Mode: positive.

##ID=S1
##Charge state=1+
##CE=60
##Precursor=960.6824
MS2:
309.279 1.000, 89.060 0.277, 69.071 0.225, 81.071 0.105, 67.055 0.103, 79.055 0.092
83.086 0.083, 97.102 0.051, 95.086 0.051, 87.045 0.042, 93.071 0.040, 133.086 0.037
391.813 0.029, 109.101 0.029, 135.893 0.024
Low-mass fragments fit 97.102 C7H13+, 95.086 C7H11+, 89.060 C4H9O2+, 83.086 C6H11+, 81.071 C6H9+, 79.055 C6H7+, 69.071 C5H9+, 67.055 C5H7+. Commonly read as 89.060 (polyethylene glycol unit), though other structures fit. Eluted at 11.4 min.

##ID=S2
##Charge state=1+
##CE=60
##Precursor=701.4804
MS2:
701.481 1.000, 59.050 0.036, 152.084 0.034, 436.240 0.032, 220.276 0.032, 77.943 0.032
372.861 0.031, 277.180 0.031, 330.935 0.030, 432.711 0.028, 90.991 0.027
Ion formula C36H70NaO11+; adduct and structure open. This ion alone may not settle the call. Eluted at 11.6 min.

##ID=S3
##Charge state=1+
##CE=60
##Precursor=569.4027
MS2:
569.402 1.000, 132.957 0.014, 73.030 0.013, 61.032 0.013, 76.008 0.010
Ion formula C30H58NaO8+; adduct and structure open. This ion alone may not settle the call. Eluted at 11.6 min.

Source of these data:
Organism or sample type: Rattus norvegicus
MS platform: Thermo Q Exactive Orbitrap
Health: healthy control
Material: feces
Treatment: normal saline (control)
Sample: sample source: normal saline; duration: 2 weeks; chromatography: Reversed phase; ACQUITY UPLC HSS T3 (100 x 2.1mm, 1.8um)
Project: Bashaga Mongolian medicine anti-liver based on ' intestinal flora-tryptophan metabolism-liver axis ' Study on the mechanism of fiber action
